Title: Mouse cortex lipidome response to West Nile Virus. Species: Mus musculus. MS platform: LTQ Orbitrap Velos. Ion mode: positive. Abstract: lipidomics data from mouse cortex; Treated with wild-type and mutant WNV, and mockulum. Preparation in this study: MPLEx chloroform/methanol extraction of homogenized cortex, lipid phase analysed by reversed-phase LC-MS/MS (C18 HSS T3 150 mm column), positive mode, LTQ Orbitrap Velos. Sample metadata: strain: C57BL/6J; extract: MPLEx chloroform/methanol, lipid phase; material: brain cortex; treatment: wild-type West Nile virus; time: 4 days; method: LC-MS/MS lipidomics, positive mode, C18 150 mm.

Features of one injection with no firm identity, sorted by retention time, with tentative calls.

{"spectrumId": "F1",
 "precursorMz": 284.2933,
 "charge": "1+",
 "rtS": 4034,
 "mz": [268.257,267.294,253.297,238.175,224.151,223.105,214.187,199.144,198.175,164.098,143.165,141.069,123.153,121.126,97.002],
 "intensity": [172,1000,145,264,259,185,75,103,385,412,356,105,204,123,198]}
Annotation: Best ion formula, uncertain: C18H38NO+.

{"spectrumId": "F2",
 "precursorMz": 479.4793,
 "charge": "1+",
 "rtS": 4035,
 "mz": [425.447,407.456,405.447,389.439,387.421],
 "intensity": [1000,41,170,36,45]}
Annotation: Best ion formula, uncertain: C32H63O2+. This scan alone may not settle the call.

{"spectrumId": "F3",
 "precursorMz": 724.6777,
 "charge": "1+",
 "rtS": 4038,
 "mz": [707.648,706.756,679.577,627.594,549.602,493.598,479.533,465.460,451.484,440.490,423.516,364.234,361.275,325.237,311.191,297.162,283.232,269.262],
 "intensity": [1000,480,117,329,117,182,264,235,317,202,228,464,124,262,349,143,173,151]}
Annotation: Best ion formula, uncertain: C45H90NO5+.

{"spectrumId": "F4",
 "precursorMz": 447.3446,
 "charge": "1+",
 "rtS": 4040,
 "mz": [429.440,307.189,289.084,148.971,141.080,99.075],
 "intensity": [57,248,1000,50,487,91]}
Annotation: C28H47O4+; most likely C28H46O4 as [M+H]+. No structure assigned. Much of the strong signal is not assigned to this ion.

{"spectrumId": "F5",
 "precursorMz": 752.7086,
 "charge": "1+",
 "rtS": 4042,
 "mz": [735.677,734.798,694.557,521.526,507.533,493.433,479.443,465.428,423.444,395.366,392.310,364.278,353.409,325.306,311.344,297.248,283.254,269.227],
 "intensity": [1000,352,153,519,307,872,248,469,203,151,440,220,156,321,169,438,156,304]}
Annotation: Best ion formula, uncertain: C47H94NO5+.

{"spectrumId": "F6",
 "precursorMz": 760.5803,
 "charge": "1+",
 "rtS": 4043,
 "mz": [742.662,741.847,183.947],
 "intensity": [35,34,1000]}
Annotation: The ion is C42H83NO8P+. This scan alone may not settle the call.

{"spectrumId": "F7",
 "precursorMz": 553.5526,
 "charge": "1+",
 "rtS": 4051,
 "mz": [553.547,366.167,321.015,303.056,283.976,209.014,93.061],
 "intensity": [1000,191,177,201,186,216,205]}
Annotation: Best ion formula, uncertain: C36H73O3+. This scan alone may not settle the call.

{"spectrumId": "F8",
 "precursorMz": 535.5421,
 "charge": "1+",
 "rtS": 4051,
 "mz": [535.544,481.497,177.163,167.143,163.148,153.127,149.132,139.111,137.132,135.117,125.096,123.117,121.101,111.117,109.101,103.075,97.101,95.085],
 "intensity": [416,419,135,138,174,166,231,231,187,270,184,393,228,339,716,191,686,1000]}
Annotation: Best ion formula, uncertain: C36H71O2+. Another ion of the same compound would help confirm this.
Peak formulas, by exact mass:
- m/z 535.544 precursor
- m/z 481.497 C32H65O2+ loss of C4H6
- m/z 177.163 C13H21+
- m/z 167.143 C11H19O+
- m/z 163.148 C12H19+
- m/z 153.127 C10H17O+
- m/z 149.132 C11H17+
- m/z 139.111 C9H15O+
- m/z 137.132 C10H17+
- m/z 135.117 C10H15+
- m/z 125.096 C8H13O+
- m/z 123.117 C9H15+
- m/z 121.101 C9H13+
- m/z 111.117 C8H15+
- m/z 109.101 C8H13+
- m/z 103.075 C5H11O2+
- m/z 97.101 C7H13+
- m/z 95.085 C7H11+

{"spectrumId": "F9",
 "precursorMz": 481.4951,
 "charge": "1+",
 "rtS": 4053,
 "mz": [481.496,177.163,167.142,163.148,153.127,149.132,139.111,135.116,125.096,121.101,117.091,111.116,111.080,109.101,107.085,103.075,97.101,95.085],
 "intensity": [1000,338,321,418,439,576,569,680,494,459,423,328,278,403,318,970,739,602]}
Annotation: Best ion formula, uncertain: C32H65O2+.
Peak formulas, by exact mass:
- m/z 481.496 precursor
- m/z 177.163 C13H21+
- m/z 167.142 C11H19O+
- m/z 163.148 C12H19+
- m/z 153.127 C10H17O+
- m/z 149.132 C11H17+
- m/z 139.111 C9H15O+
- m/z 135.116 C10H15+
- m/z 125.096 C8H13O+
- m/z 121.101 C9H13+
- m/z 117.091 C6H13O2+
- m/z 111.116 C8H15+
- m/z 111.080 C7H11O+
- m/z 109.101 C8H13+
- m/z 107.085 C8H11+
- m/z 103.075 C5H11O2+
- m/z 97.101 C7H13+
- m/z 95.085 C7H11+

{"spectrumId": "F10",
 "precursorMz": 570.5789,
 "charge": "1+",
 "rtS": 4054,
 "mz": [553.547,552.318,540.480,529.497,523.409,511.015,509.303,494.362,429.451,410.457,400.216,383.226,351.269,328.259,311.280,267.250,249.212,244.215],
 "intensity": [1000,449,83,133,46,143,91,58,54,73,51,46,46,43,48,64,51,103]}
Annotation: Best ion formula, uncertain: C36H76NO3+.

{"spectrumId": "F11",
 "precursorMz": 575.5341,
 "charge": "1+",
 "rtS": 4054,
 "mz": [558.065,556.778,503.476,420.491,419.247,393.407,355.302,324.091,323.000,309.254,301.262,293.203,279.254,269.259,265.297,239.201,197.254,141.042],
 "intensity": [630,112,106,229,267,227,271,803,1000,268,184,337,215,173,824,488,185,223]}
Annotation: Best ion formula, uncertain: C36H72NaO3+. Another ion of the same compound would help confirm this.

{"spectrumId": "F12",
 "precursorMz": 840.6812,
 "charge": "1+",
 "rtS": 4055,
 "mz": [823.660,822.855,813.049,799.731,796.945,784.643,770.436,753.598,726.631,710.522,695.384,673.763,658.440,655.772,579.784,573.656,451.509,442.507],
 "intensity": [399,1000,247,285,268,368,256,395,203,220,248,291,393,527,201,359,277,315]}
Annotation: Best ion formula, uncertain: C49H95NO7P+. This scan alone may not settle the call.

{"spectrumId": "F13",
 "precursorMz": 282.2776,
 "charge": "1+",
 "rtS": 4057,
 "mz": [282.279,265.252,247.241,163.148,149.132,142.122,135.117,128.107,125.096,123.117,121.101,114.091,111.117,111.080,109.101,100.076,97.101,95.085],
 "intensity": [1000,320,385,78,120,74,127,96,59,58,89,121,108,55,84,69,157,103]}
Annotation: A weak lead: FA 18:1 amide, C18H35NO, [M+H]+.
Peak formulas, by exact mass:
- m/z 282.279 precursor
- m/z 265.252 C18H33O+ loss of NH3
- m/z 247.241 C18H31+ loss of H2O + NH3
- m/z 149.132 C11H17+
- m/z 142.122 C8H16NO+
- m/z 135.117 C10H15+
- m/z 128.107 C7H14NO+
- m/z 125.096 C8H13O+
- m/z 123.117 C9H15+
- m/z 121.101 C9H13+
- m/z 114.091 C6H12NO+
- m/z 111.117 C8H15+
- m/z 111.080 C7H11O+
- m/z 109.101 C8H13+
- m/z 100.076 C5H10NO+
- m/z 97.101 C7H13+
- m/z 95.085 C7H11+

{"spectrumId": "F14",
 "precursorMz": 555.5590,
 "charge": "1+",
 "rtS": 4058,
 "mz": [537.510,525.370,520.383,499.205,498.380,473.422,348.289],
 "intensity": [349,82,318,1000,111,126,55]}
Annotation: Best ion formula, uncertain: C36H73O3+. The selected precursor is its M+2 isotope peak.

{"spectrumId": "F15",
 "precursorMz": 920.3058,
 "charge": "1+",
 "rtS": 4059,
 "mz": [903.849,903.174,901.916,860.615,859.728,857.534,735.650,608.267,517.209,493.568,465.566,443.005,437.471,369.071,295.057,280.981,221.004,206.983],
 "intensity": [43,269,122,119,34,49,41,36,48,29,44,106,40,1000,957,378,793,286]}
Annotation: Reads as siloxane background ion. This scan alone may not settle the call.

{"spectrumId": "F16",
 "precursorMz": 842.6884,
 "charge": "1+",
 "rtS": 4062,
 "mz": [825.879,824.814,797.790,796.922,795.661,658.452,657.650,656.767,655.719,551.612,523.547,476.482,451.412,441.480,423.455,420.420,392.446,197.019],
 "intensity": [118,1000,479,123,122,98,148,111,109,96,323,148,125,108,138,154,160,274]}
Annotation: Best ion formula, uncertain: C49H95NO7P+. The selected precursor is its M+2 isotope peak.

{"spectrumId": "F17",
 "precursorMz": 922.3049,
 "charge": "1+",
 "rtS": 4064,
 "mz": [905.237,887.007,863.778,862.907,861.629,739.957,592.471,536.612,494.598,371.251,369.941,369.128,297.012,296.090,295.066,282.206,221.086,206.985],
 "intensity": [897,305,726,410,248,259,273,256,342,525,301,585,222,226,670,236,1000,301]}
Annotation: Reads as siloxane background ion. This scan alone may not settle the call.

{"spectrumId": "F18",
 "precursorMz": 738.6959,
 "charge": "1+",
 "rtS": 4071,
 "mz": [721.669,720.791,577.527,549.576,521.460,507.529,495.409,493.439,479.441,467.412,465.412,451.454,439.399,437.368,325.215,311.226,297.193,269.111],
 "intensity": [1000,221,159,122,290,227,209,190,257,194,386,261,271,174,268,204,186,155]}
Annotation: Best ion formula, uncertain: C46H92NO5+. This scan alone may not settle the call.

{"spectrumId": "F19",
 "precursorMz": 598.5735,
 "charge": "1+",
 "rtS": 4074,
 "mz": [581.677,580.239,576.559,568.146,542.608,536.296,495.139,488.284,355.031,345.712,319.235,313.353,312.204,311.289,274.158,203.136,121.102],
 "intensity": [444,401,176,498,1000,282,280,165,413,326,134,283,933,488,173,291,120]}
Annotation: Best ion formula, uncertain: C37H76NO4+.

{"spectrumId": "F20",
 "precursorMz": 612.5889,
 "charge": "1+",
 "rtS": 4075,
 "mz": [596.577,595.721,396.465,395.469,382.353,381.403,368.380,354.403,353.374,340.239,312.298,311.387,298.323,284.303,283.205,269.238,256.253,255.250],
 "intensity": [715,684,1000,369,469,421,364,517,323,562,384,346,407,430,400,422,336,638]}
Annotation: Best ion formula, uncertain: C38H78NO4+. Much of the strong signal is not assigned to this ion.

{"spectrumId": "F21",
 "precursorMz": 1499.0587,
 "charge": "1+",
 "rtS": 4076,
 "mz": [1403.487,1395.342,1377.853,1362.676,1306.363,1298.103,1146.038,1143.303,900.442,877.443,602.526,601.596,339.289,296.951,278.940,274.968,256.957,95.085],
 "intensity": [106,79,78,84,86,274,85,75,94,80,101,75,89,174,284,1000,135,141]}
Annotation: Best ion formula, uncertain: C83H154NO17P2+.
Peak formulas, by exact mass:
- m/z 339.289 C21H39O3+
- m/z 296.951 C6H4NO11P+•
- m/z 256.957 C4H4NO10P+•
- m/z 95.085 C7H11+

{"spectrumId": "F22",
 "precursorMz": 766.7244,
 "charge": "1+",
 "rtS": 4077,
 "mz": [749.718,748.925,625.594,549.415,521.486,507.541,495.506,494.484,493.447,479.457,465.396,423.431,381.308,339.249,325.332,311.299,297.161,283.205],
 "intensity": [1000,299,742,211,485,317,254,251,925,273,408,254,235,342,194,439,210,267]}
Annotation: Best ion formula, uncertain: C48H96NO5+. This scan alone may not settle the call. Much of the strong signal is not assigned to this ion.

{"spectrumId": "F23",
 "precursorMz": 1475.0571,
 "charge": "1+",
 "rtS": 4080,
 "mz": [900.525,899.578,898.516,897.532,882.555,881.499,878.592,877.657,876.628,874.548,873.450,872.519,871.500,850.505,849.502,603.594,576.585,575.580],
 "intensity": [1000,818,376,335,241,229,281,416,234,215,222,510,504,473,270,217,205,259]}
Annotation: Best ion formula, uncertain: C81H154NO17P2+. This scan alone may not settle the call. Much of the strong signal is not assigned to this ion.

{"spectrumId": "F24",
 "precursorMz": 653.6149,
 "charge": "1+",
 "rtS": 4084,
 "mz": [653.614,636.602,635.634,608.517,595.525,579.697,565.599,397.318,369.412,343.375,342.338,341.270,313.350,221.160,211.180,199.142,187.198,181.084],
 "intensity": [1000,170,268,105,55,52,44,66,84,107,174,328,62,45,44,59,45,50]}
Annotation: Best ion formula, uncertain: C40H81N2O4+. Another ion of the same compound would help confirm this.

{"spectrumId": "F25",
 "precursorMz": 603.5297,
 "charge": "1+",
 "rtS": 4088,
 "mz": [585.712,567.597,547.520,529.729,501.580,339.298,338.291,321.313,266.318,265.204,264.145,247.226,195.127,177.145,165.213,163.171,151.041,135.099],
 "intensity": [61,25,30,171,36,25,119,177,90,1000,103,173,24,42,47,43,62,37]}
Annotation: The ion is C39H71O4+. This scan alone may not settle the call.
